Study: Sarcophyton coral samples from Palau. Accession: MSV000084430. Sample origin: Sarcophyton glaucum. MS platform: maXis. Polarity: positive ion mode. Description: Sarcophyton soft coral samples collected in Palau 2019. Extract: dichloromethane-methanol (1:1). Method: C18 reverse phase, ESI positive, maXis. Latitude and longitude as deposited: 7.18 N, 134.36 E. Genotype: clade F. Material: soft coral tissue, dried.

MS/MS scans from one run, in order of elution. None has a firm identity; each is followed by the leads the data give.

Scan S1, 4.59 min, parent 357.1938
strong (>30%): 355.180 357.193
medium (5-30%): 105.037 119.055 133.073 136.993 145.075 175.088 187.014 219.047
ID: Not annotated.

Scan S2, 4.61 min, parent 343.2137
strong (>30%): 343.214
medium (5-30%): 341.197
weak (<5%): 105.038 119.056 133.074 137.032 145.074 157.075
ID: Tentative composition C18H31O6+. May be an in-source fragment.

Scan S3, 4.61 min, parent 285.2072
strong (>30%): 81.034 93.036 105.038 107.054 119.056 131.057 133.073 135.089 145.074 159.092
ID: By mass alone: 159.092 C10H11N2+, 81.034 C5H5O+. Possible markers: 159.092 (tryptophan immonium).
